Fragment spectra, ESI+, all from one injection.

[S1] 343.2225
{"ms2": [[343.223,100,"precursor"],[341.208,37],[326.220,3],[325.213,43,"C20H30NaO2+ (H2O lost)"],[324.963,3],[301.223,3],[297.217,3,"C19H30NaO+ (CH2O2 lost)"],[263.254,4],[256.210,2],[255.236,2],[255.215,4],[242.103,3],[234.146,3],[175.107,3,"C10H16NaO+ (C10H16O2 lost)"]]}
Annotation: Best ion formula, uncertain: C20H32NaO3+. A better scan would help confirm this. (p = 0.74). Elutes at 367 s.

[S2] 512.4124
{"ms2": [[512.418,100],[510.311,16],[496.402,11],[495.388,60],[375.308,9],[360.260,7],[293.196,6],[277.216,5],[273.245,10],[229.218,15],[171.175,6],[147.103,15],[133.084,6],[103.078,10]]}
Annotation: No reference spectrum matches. No formula scored well. Losses from the precursor: NH3 to 495.388. Elutes at 372 s.

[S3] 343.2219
{"ms2": [[343.223,69,"precursor"],[341.204,9],[327.219,3],[326.217,15],[325.279,7],[325.214,100,"C20H30NaO2+ (H2O lost)"],[317.220,3],[303.242,3],[279.203,3],[272.185,5],[255.213,3],[240.239,3],[213.166,3],[201.163,3]]}
Annotation: Best ion formula, uncertain: C20H32NaO3+. A better scan would help confirm this. (p = 0.76). Elutes at 374 s.

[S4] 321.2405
{"ms2": [[321.241,25,"precursor"],[319.233,13],[305.237,10],[304.238,43],[303.233,100,"C20H31O2+ (H2O lost)"],[299.892,9],[275.240,24],[257.227,30,"C19H29+ (CH2O2 + H2O lost)"],[256.218,9],[201.165,18,"C15H21+ (C5H12O3 lost)"],[193.126,23],[187.113,9],[149.131,15,"C11H17+ (C9H16O3 lost)"],[109.101,22,"C8H13+"]]}
Annotation: Likely formula C20H32O3 ([M+H]+, ion C20H33O3+). (p = 0.81). Elutes at 374 s.

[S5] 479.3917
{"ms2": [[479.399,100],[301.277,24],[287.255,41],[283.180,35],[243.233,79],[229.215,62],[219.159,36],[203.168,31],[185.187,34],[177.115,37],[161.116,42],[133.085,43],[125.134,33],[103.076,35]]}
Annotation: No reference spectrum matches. No formula scored well. Fragments with one fitting formula: 125.134 C9H17+. Elutes at 418 s.

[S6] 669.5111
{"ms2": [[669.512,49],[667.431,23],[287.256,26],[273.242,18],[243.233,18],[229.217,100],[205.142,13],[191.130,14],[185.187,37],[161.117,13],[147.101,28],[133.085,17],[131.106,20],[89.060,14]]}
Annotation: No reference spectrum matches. No formula scored well. Fragments with one fitting formula: 89.060 C4H9O2+. Elutes at 421 s.

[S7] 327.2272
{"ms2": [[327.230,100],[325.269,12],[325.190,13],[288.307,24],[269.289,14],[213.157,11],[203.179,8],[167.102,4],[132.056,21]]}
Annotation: The ion is C20H32NaO2+. Another ion of the same compound would help confirm this. Elutes at 448 s.

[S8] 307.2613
{"ms2": [[307.264,100,"precursor"],[305.157,4],[289.255,7,"C20H33O+ (H2O lost)"],[261.250,3],[237.193,4],[234.195,3],[233.083,4],[215.177,3],[205.196,4,"C15H25+ (C5H10O2 lost)"],[203.894,3],[195.146,3],[137.133,4,"C10H17+ (C10H18O2 lost)"],[109.100,10,"C8H13+ (C12H22O2 lost)"],[96.094,3]]}
Annotation: Best ion formula, uncertain: C20H35O2+. (p = 0.69). Elutes at 453 s.
Ranked candidates for C20H34O2 [M+H]+: Plaunotol, CC(C)=CCCC(C)=CCCC(=CCCC(C)=CCO)CO 7%; 19-hydroxymanoyl oxide, C=CC1(C)CCC2C(C)(CCC3C(C)(CO)CCCC32C)O1 3%; not listed 90%

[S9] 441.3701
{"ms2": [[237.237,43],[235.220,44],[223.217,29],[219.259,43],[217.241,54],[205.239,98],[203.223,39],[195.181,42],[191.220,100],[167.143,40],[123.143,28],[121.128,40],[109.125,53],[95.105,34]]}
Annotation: Best ion formula, uncertain: C30H49O2+. A better scan would help confirm this. Elutes at 455 s.

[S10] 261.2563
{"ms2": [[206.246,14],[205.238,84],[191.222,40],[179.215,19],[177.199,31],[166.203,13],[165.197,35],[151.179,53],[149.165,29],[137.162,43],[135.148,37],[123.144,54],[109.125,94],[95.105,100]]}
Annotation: Best ion formula, uncertain: C19H33+. A better scan would help confirm this. Much of the strong signal is not assigned to this ion. Elutes at 456 s.

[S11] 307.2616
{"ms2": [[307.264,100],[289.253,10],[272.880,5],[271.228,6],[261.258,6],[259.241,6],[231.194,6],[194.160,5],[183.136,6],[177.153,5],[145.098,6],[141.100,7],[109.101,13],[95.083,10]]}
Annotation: Best ion formula, uncertain: C20H35O2+. Elutes at 457 s.

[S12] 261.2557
{"ms2": [[261.258,100,"precursor"],[205.190,26],[179.178,31,"C13H23+ (C6H10 lost)"],[165.164,27,"C12H21+ (C7H12 lost)"],[153.158,17],[151.149,58,"C11H19+ (C8H14 lost)"],[149.133,29,"C11H17+ (C8H16 lost)"],[137.133,27,"C10H17+ (C9H16 lost)"],[135.113,16],[125.135,15],[123.115,47,"C9H15+ (C10H18 lost)"],[111.117,20,"C8H15+ (C11H18 lost)"],[109.102,15,"C8H13+ (C11H20 lost)"],[95.088,39]]}
Annotation: The ion is C19H33+. A better scan would help confirm this. (p = 0.96). Elutes at 458 s.

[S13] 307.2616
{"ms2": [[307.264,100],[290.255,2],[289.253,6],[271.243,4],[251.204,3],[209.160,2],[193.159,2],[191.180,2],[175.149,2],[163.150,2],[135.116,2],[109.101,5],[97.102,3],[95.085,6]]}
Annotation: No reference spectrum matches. Candidate ion formulas, none certain: C20H35O2+ 0.89. Top candidate: [M+H]+ of C20H34O2. Assuming C20H35O2+: assigned ions: 289.253 C20H33O+, 271.243 C20H31+, 193.159 C13H21O+, 191.180 C14H23+, 175.149 C13H19+, 135.116 C10H15+, 109.101 C8H13+, 97.102 C7H13+, 95.085 C7H11+. Losses from the precursor: H2O to 289.253. Elutes at 463 s.

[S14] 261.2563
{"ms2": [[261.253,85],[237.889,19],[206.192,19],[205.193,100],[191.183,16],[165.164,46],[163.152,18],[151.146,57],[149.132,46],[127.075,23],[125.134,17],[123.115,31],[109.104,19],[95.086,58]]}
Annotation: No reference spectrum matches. Candidate ion formulas, none certain: C19H33+ 0.73. Assuming C19H33+: main product ions: 205.193 C15H25+, 165.164 C12H21+, 151.146 C11H19+, 149.132 C11H17+, 125.134 C9H17+, 123.115 C9H15+, 95.086 C7H11+. Losses from the precursor: C4H8 to 205.193. Elutes at 464 s.

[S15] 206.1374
{"ms2": [[206.139,100,"precursor"],[190.098,11],[188.130,17,"C9H18NO3+ (H2O lost)"],[177.069,3],[170.119,8,"C9H16NO2+ (2 H2O lost)"],[124.076,9,"C7H10NO+ (C2H10O3 lost)"],[103.075,6,"C5H11O2+ (C4H9NO2 lost)"]]}
Annotation: [M+H]+ of C9H19NO4; best candidate, uncertain: Dexpanthenol, CC(C)(CO)C(O)C(=O)NCCCO. (p = 0.53). Elutes at 470 s.
Ranked candidates for C9H19NO4 [M+H]+: Dexpanthenol, CC(C)(CO)C(O)C(=O)NCCCO 53%; 2-(hydroxymethyl)-6-propylpiperidine-3,4,5-triol, CCCC1NC(CO)C(O)C(O)C1O 5%; 2-propylazepane-3,4,5,6-tetrol, CCCC1NCC(O)C(O)C(O)C1O 4%; not listed 38%

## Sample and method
MS platform: maXis
Run type: blank
Study: skin swabs
Tags: skin swabs, lesions
Repository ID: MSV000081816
